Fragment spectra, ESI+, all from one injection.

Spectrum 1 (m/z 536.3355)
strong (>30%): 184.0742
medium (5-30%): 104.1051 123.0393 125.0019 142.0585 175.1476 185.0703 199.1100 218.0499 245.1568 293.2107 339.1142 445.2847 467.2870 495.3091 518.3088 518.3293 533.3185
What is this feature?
Tentatively the lipid PC 18:1 (C26H50NO8P, [M+H]+). (p = 0.57). Retention time: 296 s.
Peak formulas, by exact mass: 495.3091: C24H48O8P+ loss of C2H3N | 293.2107: C18H29O3+ | 175.1476: C13H19+

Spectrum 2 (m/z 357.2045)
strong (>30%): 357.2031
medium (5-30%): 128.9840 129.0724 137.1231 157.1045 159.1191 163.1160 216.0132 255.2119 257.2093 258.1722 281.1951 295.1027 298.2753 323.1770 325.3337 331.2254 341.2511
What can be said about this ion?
Ion formula probably C20H30NaO4+. This ion alone may not settle the call. Much of the strong signal is not assigned to this ion. Retention time: 316 s.

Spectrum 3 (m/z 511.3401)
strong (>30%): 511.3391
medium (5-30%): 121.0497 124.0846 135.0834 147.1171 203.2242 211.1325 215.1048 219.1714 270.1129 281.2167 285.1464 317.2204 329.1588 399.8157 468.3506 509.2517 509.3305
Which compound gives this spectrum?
Ion formula probably C30H48NaO5+. Retention time: 312 s.

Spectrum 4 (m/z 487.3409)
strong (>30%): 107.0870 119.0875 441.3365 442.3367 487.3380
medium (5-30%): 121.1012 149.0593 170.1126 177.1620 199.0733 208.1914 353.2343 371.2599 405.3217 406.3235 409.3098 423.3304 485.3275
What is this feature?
Ion formula C30H47O5+; adduct and structure open. Much of the strong signal is not assigned to this ion. Retention time: 381 s.

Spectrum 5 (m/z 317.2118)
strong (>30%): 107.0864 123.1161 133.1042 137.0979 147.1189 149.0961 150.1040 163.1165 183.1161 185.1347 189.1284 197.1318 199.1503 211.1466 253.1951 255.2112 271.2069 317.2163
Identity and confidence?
Losses from the precursor: CH2O2 to 271.2069, CH2O2 + H2O to 253.1951. Ranked ion formulas (unconfirmed): C20H29O3+ 0.81. If C20H29O3+: fragment formulas: 271.2069 C19H27O+, 255.2112 C19H27+, 253.1951 C19H25+, 211.1466 C16H19+, 197.1318 C15H17+, 189.1284 C13H17O+, 183.1161 C14H15+, 149.0961 C10H13O+, 123.1161 C9H15+, 107.0864 C8H11+. Retention time: 302 s.

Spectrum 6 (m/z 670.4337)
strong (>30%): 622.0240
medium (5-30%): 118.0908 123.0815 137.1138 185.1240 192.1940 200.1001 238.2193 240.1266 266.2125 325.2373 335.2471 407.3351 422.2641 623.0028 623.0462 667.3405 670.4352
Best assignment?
Ion formula probably C33H60N5O9+. This scan alone may not settle the call. Retention time: 388 s.

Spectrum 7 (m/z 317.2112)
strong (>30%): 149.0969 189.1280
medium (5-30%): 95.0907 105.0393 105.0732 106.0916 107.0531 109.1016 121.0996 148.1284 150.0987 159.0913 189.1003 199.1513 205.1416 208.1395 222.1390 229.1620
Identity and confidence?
C20H29O3+; most likely C20H28O3 as [M+H]+. No structure assigned. (p = 0.86). Retention time: 380 s.
Peak formulas, by exact mass: 189.1280: C13H17O+ loss of C7H12O2 | 149.0969: C10H13O+ loss of C10H16O2 | 121.0996: C9H13+ loss of C11H16O3 | 109.1016: C8H13+
Chance of each structure for C20H28O3 [M+H]+: Cinerin i, CC=CCC1=C(C)C(OC(=O)C2C(C=C(C)C)C2(C)C)CC1=O (38%) | 12-Hydroxydehydroabietic Acid, CC(C)c1cc2c(cc1O)C1(C)CCCC(C)(C(=O)O)C1CC2 (9%) | none of these (53%)

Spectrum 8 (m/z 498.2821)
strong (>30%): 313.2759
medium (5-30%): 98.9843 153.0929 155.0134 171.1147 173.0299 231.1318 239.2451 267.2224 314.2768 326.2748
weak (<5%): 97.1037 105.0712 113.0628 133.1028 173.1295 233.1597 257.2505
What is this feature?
Ion formula probably C22H45NO9P+. Retention time: 354 s.

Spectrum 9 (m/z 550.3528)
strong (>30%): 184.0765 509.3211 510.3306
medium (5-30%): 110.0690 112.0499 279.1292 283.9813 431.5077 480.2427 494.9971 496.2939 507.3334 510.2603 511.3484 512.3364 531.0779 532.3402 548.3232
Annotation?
Ion formula probably C27H53NO8P+. This scan alone may not settle the call. (p = 0.78). Retention time: 327 s.
Peak formulas, by exact mass: 532.3402: C27H51NO7P+ loss of H2O | 512.3364: C24H51NO8P+ loss of C3H2 | 509.3211: C25H50O8P+ loss of C2H3N | 184.0765: C12H10NO+

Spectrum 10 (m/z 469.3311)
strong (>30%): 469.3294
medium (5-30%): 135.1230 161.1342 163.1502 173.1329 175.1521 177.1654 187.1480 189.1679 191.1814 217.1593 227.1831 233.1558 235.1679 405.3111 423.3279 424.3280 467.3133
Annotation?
Ion formula C30H45O4+; adduct and structure open. Retention time: 388 s.

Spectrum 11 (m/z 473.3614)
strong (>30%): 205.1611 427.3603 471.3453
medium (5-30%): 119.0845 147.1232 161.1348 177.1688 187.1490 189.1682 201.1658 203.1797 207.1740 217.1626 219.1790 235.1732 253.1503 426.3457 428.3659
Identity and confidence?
Ion formula C30H49O4+; adduct and structure open. Retention time: 377 s.

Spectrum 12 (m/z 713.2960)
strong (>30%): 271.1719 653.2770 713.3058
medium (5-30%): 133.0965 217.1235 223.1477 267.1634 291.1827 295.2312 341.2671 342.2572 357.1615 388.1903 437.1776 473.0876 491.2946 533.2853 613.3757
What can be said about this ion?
Losses from the precursor: C2H4O2 to 653.2770. Retention time: 328 s.

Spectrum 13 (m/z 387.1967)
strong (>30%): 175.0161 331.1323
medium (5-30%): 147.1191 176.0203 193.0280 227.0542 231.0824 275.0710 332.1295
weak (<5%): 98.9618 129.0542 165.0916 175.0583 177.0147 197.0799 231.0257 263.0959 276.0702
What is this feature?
Ion formula probably C19H32O6P+. (p = 0.66). Retention time: 319 s.
Peak formulas, by exact mass: 331.1323: C15H24O6P+ loss of C4H8 | 165.0916: C10H13O2+
Chance of each structure for C19H31O6P [M+H]+: CC(C)(C)c1ccc(OP2(=O)OCC(CO)(CO)CO2)c(C(C)(C)C)c1 (in silico) (18%) | none of these (82%)

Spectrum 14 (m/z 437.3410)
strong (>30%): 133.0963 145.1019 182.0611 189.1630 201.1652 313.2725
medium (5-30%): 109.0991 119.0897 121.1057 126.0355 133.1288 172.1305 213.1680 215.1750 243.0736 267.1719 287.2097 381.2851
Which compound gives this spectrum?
Ion formula probably C30H45O2+. Much of the strong signal is not assigned to this ion. Retention time: 357 s.

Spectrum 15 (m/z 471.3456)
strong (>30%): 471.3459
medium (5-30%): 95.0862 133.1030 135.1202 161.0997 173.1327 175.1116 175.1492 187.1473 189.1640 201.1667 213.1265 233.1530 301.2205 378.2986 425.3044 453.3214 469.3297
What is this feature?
Ion formula C30H47O4+; adduct and structure open. Retention time: 309 s.

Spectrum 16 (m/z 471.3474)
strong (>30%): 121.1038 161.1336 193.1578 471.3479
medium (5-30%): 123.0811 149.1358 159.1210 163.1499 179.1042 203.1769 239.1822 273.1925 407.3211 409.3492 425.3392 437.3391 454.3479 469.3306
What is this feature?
Ion formula C30H47O4+; adduct and structure open. Retention time: 343 s.

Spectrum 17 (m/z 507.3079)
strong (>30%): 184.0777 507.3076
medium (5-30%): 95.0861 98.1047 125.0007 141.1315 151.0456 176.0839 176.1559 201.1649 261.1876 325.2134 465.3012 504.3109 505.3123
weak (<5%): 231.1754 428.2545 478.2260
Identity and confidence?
Ion formula probably C30H44NaO5+. This ion alone may not settle the call. Retention time: 330 s.

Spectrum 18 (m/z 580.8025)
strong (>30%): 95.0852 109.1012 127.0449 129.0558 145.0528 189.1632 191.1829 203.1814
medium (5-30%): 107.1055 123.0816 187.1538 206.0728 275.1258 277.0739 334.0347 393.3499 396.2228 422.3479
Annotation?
Fragments with one fitting formula: 109.1012 C8H13+, 95.0852 C7H11+. Retention time: 322 s.

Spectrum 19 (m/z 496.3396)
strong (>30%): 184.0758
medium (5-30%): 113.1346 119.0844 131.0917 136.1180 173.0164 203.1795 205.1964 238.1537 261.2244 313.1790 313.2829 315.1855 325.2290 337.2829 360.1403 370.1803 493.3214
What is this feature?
Ion formula probably C24H51NO7P+. (p = 0.81). Retention time: 357 s.
Peak formulas, by exact mass: 313.1790: C13H30O6P+ loss of C11H21NO | 203.1795: C15H23+ | 184.0758: C12H10NO+ | 119.0844: C9H11+

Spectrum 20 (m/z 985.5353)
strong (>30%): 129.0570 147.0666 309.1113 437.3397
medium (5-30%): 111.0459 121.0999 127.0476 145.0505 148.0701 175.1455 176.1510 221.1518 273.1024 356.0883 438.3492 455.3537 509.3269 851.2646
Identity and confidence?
Ion formula probably C50H81O19+. (p = 0.64). Retention time: 304 s.
Peak formulas, by exact mass: 455.3537: C30H47O3+ | 437.3397: C30H45O2+ | 309.1113: C19H17O4+ | 221.1518: C14H21O2+ | 145.0505: C6H9O4+ | 121.0999: C9H13+
Chance of each structure for C50H80O19 [M+H]+: CC(=O)OCC1(C)C(OC2OC(C)C(O)C(OC3OC(CO)C(O)C(O)C3O)C2OC2OC(CO)C(O)C(O)C2O)CCC2(C)C1CCC1(C)C2C=CC23OCC4(CCC(C)(C)CC42)C(O)CC13C (13%) | CC(=O)OCC1OC(OCC2OC(OC3CCC4(C)C(CCC5(C)C4C=CC46OCC7(CCC(C)(C)CC74)C(O)CC56C)C3(C)CO)C(O)C(O)C2OC2OC(C)C(O)C(O)C2O)C(O)C(O)C1O (11%) | none of these (76%)

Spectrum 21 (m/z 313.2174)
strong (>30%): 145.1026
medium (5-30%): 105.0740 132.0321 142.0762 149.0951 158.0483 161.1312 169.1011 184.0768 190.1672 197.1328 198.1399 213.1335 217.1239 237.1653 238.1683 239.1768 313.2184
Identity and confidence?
Ion formula probably C21H29O2+. Retention time: 362 s.

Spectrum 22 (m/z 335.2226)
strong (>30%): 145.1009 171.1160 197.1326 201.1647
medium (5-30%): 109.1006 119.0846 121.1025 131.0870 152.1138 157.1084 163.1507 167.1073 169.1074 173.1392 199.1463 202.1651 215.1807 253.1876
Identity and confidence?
C20H31O4+; most likely C20H30O4 as [M+H]+. No structure assigned. (p = 0.77). Retention time: 315 s.
Peak formulas, by exact mass: 215.1807: C16H23+ loss of C4H8O4 | 201.1647: C15H21+ loss of C5H10O4 | 199.1463: C15H19+ loss of C5H12O4 | 171.1160: C13H15+ loss of C7H16O4 | 167.1073: C10H15O2+ loss of C10H16O2 | 145.1009: C11H13+ loss of C9H18O4 | 119.0846: C9H11+ | 109.1006: C8H13+

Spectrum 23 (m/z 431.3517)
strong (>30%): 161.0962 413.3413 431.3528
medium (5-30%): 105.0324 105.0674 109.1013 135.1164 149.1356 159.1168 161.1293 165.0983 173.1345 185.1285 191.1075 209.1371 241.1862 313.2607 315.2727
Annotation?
Ion formula C28H47O3+; adduct and structure open. Retention time: 384 s.

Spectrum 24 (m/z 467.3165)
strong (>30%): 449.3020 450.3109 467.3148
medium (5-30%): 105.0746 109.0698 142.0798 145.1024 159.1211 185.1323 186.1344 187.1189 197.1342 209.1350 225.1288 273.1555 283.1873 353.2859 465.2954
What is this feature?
Ion formula probably C30H43O4+. Much of the strong signal is not assigned to this ion. Retention time: 388 s.

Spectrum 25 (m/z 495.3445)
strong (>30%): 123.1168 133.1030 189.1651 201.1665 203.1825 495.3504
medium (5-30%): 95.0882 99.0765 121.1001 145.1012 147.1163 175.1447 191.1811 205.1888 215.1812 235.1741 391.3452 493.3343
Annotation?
Fragments with one fitting formula: 147.1163 C11H15+, 145.1012 C11H13+, 123.1168 C9H15+. Retention time: 376 s.

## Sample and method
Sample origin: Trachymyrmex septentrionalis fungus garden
Acquired on: maXis
Method: C18 UHPLC, maXis Q-TOF ESI
Extract: DCM:MeOH 2:1
Material: fungus garden
Study: 20180213 NSF FGA metadata MassIVE
Keywords: Fungus-growing Ants, Trachymyrmex septentrionalis
